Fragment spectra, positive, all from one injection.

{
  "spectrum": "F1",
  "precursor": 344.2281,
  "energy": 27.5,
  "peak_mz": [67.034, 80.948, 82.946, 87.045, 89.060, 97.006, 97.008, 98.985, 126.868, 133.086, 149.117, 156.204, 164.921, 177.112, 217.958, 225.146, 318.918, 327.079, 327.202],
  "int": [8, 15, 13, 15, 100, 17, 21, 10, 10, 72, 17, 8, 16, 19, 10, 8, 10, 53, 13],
  "ann": ["", "", "", "C4H7O2+", "C4H9O2+ (*CCOCCO)", "", "", "", "", "C6H13O3+ (*CCOCCOCCO)", "C7H17O3+", "", "", "C8H17O4+ (*CCOCCOCCOCCO)", "", "", "", "", "C14H31O8+ loss of NH3"]
}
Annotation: Likely heptaethylene glycol, OCCOCCOCCOCCOCCOCCOCCO (C14H30O8, [M+NH4]+). Class: Organooxygen compounds. (p = 0.71) The spectrum may be mixed. RT 1.2 min.
Chance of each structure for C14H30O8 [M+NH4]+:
- heptaethylene glycol, OCCOCCOCCOCCOCCOCCOCCO 71%
- something else 29%

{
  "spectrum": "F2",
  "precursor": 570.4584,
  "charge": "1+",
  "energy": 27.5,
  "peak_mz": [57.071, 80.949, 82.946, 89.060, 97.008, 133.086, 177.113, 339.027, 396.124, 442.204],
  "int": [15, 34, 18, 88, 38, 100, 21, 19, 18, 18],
  "ann": ["C4H9+", "", "", "C4H9O2+", "", "C6H13O3+", "C8H17O4+", "", "", ""]
}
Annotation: Tentative composition C29H64NO9+. The call may need more than this one scan. (p = 0.82). RT 1.1 min.
Chance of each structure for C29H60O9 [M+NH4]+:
- CCCCCCCCCCCCCOCCOCCOCCOCCOCCOCCOCCOCCO 34%
- CC(C)CCCCCCCCCCOCCOCCOCCOCCOCCOCCOCCOCCO 5%
- something else 61%

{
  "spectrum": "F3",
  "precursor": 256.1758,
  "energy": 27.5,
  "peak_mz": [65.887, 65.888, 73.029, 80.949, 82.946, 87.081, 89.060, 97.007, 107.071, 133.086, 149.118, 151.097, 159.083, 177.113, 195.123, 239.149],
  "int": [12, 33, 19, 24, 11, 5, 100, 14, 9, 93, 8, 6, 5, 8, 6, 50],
  "ann": ["", "", "C3H5O2+", "", "", "C5H11O+", "C4H9O2+ (*CCOCCO)", "", "C4H11O3+ (*OCCOCCO)", "C6H13O3+ (*CCOCCOCCO)", "C7H17O3+", "C6H15O4+ (*OCCOCCOCCO)", "", "C8H17O4+ (*CCOCCOCCOCCO)", "C8H19O5+ (*OCCOCCOCCOCCO)", "C10H23O6+ loss of NH3"]
}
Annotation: Likely pentaethylene glycol, OCCOCCOCCOCCOCCO (C10H22O6, [M+NH4]+). Class: Organooxygen compounds. (p = 0.87) The spectrum may be mixed. RT 1.1 min.
Chance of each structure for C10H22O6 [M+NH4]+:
- pentaethylene glycol, OCCOCCOCCOCCOCCO 87%
- something else 13%

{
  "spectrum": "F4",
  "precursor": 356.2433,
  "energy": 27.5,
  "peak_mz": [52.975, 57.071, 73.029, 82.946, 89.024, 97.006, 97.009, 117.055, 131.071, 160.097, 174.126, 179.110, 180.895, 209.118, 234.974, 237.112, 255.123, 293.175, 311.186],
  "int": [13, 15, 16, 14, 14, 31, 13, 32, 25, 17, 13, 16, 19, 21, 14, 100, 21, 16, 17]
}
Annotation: Tentative composition C19H34NO5+. This scan alone may not settle the call. RT 1.0 min.

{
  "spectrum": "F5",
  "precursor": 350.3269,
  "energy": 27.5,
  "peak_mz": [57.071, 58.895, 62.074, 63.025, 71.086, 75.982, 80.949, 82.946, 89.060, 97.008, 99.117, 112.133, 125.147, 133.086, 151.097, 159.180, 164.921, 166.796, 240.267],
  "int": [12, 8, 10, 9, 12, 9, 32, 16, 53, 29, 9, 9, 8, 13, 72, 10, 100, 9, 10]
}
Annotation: Tentative composition C19H44NO4+. This scan alone may not settle the call. Some main peaks are unassigned, so the spectrum may be mixed. RT 1.2 min.

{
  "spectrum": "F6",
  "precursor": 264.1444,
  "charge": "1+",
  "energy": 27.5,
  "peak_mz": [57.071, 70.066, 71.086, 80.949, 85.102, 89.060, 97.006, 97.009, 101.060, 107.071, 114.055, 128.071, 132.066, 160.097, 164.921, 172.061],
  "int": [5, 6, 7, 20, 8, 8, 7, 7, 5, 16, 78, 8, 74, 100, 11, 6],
  "ann": ["C4H9+", "C4H8N+", "C5H11+", "", "C6H13+", "C4H9O2+", "", "", "C5H9O2+", "C4H11O3+", "C5H8NO2+", "C6H10NO2+", "C5H10NO3+", "C7H14NO3+", "", ""]
}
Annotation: Tentative composition C11H22NO6+. (p = 0.86). RT 1.1 min.

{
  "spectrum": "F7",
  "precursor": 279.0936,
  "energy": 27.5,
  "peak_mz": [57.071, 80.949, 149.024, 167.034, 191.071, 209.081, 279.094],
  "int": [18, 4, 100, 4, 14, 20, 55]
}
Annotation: Tentative composition C18H16OP+. This scan alone may not settle the call. Some main peaks are unassigned, so the spectrum may be mixed. The spectrum may be mixed. RT 1.1 min.

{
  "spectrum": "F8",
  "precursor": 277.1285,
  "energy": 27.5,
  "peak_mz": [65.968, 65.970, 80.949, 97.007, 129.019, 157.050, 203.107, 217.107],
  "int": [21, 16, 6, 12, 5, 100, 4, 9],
  "ann": ["", "", "", "", "C5H5O4+", "C7H9O4+", "", "C10H17O5+ loss of C2H4O2"]
}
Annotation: Likely Triethyl citrate, CCOC(=O)CC(O)(CC(=O)OCC)C(=O)OCC (C12H20O7, [M+H]+). Class: Carboxylic acids and derivatives. This scan alone may not settle the call. (p = 0.82) The spectrum may be mixed. RT 1.1 min.
Chance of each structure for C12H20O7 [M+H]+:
- Triethyl citrate, CCOC(=O)CC(O)(CC(=O)OCC)C(=O)OCC 82%
- something else 18%

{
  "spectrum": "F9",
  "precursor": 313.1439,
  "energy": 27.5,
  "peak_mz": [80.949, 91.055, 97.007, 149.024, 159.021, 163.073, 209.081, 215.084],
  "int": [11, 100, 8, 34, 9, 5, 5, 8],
  "ann": ["", "C7H7+", "", "C8H5O3+", "", "", "C11H13O4+", ""]
}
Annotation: Likely Benzyl butyl phthalate, CCCCOC(=O)c1ccccc1C(=O)OCc1ccccc1 or a close isomer (C19H20O4, [M+H]+). Class: Benzene and substituted derivatives. (p = 0.82). RT 1.0 min.
Chance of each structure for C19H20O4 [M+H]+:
- Benzyl butyl phthalate, CCCCOC(=O)c1ccccc1C(=O)OCc1ccccc1 82%
- something else 18%

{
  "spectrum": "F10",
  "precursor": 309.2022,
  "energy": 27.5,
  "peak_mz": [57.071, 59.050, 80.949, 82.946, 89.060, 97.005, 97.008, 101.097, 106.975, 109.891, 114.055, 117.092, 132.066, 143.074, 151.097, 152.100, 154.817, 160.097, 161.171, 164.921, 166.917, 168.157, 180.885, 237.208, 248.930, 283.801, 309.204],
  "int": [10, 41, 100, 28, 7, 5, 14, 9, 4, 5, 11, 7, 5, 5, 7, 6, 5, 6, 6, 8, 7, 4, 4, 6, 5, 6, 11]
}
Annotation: Tentative composition C13H29N2O6+. Another ion of the same compound would help confirm this. Some main peaks are unassigned, so the spectrum may be mixed. The spectrum may be mixed. RT 1.0 min.

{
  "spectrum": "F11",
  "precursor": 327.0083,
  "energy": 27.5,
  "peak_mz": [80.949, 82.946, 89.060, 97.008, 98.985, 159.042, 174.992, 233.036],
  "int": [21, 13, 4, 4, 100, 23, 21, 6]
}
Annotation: Tentative composition C9H19Cl3O4P+. The spectrum may be mixed. RT 1.2 min.

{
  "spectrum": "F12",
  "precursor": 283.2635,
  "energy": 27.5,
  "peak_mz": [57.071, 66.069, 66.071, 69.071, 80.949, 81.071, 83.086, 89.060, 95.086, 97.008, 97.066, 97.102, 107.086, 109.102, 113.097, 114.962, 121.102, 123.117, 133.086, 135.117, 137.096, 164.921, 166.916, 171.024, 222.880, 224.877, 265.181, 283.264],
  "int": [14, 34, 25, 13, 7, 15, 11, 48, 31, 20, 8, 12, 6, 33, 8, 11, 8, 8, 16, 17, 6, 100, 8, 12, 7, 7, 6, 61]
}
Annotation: Ion C18H35O2+, likely [M+H]+ of C18H34O2; structure open. The spectrum may be mixed. RT 1.2 min.

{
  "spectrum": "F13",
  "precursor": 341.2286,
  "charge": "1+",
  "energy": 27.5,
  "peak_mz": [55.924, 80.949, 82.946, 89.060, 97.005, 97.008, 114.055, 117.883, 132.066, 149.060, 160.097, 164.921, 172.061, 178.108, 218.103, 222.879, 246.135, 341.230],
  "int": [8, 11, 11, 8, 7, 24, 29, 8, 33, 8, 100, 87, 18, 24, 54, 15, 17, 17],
  "ann": ["", "", "", "C4H9O2+", "", "", "C5H8NO2+", "", "C5H10NO3+", "C9H9O2+", "C7H14NO3+", "", "C7H10NO4+", "C7H16NO4+", "", "", "C11H20NO5+ loss of C3H13NO2", "C14H33N2O7+ (precursor)"]
}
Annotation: Tentative composition C14H33N2O7+. Another ion of the same compound would help confirm this. (p = 0.72). RT 1.0 min.

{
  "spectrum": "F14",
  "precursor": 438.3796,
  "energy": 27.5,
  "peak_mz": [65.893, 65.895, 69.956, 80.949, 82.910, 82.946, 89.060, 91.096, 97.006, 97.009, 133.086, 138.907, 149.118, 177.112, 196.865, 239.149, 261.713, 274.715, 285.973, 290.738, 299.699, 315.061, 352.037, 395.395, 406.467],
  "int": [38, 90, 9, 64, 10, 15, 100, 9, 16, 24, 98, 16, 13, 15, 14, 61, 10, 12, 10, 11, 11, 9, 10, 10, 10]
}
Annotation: Tentative composition C23H52NO6+. Some main peaks are unassigned, so the spectrum may be mixed. RT 1.2 min.

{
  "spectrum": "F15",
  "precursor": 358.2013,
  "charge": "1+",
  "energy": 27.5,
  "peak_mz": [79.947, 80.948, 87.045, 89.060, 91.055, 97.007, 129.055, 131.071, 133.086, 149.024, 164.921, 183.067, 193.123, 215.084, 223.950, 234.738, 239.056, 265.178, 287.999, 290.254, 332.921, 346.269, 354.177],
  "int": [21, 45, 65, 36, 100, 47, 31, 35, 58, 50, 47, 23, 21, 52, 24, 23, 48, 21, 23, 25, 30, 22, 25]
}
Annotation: Tentative composition C21H28NO4+. RT 1.1 min.

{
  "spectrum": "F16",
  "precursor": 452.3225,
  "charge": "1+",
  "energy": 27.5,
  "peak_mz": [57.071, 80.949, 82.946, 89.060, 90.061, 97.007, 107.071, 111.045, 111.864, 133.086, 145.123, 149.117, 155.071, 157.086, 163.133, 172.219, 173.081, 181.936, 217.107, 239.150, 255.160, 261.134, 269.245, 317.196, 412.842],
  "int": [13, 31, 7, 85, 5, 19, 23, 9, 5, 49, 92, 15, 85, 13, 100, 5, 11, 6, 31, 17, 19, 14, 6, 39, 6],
  "ann": ["C4H9+ (*CCCC)", "", "", "C4H9O2+", "", "", "C4H11O3+", "C6H7O2+", "", "C6H13O3+", "C8H17O2+ (*CCOCCOCCCC)", "C7H17O3+", "C8H11O3+", "C8H13O3+", "C8H19O3+ (*OCCOCCOCCCC)", "", "C8H13O4+", "", "C10H17O5+", "C10H23O6+", "", "", "", "", ""]
}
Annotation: Likely Bis[2-(2-butoxyethoxy)ethyl] hexandioate, CCCCOCCOCCOC(=O)CCCCC(=O)OCCOCCOCCCC (C22H42O8, [M+NH4]+). (p = 0.71). RT 1.1 min.
Chance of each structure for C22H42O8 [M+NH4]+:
- Bis[2-(2-butoxyethoxy)ethyl] hexandioate, CCCCOCCOCCOC(=O)CCCCC(=O)OCCOCCOCCCC 71%
- something else 29%

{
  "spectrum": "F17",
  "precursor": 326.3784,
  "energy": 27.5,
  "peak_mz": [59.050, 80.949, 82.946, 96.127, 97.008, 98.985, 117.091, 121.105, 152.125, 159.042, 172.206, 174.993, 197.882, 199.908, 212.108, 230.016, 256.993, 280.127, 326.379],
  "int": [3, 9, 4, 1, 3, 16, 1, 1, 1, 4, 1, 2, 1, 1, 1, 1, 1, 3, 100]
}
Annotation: Low-mass fragments fit 172.206 C11H26N+, 117.091 C6H13O2+. RT 1.1 min.

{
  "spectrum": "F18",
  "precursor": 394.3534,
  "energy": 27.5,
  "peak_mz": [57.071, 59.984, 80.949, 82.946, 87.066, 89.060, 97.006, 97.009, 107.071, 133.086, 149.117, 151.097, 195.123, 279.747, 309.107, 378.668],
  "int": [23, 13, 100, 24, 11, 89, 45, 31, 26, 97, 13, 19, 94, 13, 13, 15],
  "ann": ["C4H9+", "", "", "", "", "", "", "", "C4H11O3+", "", "C7H17O3+", "C6H15O4+", "C8H19O5+", "", "", ""]
}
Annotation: Ion C21H48NO5+, likely [M+NH4]+ of C21H44O5; structure open. Class: Organooxygen compounds. (p = 0.90). RT 1.2 min.
Chance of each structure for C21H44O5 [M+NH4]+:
- 2-[2-[2-(2-tridecoxyethoxy)ethoxy]ethoxy]ethanol, CCCCCCCCCCCCCOCCOCCOCCOCCO 23%
- CCCCCCCCCCCC(C)OCCOCCOCCOCCO (in silico) 4%
- something else 73%

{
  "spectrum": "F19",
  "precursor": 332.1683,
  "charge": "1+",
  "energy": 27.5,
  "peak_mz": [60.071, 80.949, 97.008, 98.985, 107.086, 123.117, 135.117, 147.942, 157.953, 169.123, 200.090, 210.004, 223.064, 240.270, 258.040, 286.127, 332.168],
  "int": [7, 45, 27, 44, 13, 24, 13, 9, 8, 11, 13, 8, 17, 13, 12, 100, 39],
  "ann": ["", "", "", "", "C8H11+", "C9H15+", "C10H15+", "", "", "C10H17O2+", "C7H15NNaO4+", "", "", "", "", "C11H21NNaO6+ loss of C2H6O", "C13H27NNaO7+ (precursor)"]
}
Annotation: Tentative composition C13H27NNaO7+. Another ion of the same compound would help confirm this. (p = 0.87) The spectrum may be mixed. RT 1.0 min.

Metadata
Sample origin: Homo sapiens
Instrument: Thermo Q Exactive Orbitrap
Study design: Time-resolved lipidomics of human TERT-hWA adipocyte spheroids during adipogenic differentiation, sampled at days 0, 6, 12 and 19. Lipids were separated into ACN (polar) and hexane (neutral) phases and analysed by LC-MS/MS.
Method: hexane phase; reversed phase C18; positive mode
Strain: TERT-hWA
Treatment: adipogenic differentiation cocktail
Material: Adipocyte spheroids
Time: day 19
Extract: hexane phase
Data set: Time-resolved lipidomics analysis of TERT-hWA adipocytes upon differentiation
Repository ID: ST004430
